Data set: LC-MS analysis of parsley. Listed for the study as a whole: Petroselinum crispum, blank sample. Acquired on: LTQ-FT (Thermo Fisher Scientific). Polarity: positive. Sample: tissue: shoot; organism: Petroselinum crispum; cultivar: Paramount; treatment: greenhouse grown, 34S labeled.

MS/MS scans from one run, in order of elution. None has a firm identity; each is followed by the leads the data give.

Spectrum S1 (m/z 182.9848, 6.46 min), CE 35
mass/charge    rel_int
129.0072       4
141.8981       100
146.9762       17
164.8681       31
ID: Likely inorganic or metal-containing ion. The spectrum may be mixed.

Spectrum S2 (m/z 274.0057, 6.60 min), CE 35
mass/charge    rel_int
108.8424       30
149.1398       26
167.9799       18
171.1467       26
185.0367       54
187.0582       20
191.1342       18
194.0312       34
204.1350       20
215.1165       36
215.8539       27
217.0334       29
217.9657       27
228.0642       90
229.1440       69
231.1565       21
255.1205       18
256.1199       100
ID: Not annotated.

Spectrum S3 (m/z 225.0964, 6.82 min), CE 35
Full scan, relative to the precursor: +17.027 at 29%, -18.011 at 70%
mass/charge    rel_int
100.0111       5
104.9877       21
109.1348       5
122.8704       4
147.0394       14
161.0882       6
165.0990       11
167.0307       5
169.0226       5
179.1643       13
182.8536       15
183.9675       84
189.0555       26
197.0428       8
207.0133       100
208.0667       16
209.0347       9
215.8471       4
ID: Ion formula probably C8H17O7+. Another ion of the same compound would help confirm this. Much of the strong signal is not assigned to this ion.

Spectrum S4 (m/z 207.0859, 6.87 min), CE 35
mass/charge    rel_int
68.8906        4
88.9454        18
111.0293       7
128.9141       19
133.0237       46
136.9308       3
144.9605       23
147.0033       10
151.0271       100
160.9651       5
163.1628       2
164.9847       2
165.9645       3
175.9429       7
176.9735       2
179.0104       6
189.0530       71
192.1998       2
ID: The ion is C8H15O6+. A better scan would help confirm this. Much of the strong signal is not assigned to this ion. The spectrum may be mixed.

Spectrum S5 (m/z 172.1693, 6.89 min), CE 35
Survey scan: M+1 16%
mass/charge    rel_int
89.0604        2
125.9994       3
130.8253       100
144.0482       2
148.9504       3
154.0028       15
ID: Ion formula probably C10H22NO+. Much of the strong signal is not assigned to this ion.

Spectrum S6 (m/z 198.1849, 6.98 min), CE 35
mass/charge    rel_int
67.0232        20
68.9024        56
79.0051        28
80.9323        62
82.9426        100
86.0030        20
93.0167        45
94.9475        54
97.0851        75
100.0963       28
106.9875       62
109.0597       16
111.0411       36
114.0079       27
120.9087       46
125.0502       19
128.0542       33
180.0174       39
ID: Ion formula probably C12H24NO+. Much of the strong signal is not assigned to this ion.

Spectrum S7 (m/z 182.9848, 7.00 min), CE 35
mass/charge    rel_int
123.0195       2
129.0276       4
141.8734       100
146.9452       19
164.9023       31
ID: Likely inorganic or metal-containing ion. The spectrum may be mixed.

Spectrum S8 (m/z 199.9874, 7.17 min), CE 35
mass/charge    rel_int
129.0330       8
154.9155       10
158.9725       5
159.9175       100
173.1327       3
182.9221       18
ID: Likely inorganic or metal-containing ion.

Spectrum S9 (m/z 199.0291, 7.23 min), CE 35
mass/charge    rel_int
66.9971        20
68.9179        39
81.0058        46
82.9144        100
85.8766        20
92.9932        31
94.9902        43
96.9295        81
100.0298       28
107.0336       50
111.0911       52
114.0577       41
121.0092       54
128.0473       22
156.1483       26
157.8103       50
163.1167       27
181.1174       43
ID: No annotation.

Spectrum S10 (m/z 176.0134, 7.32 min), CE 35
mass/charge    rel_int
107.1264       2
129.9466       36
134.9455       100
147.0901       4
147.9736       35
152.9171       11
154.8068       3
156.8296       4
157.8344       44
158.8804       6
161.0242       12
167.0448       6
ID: Likely inorganic or metal-containing ion.

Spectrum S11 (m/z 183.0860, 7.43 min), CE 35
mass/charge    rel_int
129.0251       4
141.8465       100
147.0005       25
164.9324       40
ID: Ion formula probably C6H15O6+. Much of the strong signal is not assigned to this ion. The spectrum may be mixed.

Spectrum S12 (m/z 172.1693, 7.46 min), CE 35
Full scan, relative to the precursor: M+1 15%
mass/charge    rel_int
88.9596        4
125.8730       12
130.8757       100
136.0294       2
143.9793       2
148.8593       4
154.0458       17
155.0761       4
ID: Ion formula probably C10H22NO+. Much of the strong signal is not assigned to this ion.

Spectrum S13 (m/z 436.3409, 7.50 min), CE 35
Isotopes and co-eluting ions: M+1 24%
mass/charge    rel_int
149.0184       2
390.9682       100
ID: Ion formula probably C26H46NO4+. A better scan would help confirm this. Much of the strong signal is not assigned to this ion.

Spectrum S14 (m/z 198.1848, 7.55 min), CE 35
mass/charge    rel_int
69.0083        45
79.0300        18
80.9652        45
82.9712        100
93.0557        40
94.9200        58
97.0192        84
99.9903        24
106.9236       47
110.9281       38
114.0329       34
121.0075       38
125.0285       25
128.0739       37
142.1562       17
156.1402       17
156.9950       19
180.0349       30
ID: The ion is C12H24NO+. A better scan would help confirm this. Much of the strong signal is not assigned to this ion.

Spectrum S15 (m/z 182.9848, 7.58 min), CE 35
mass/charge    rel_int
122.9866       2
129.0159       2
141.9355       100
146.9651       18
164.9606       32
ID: Likely inorganic or metal-containing ion. The spectrum may be mixed.
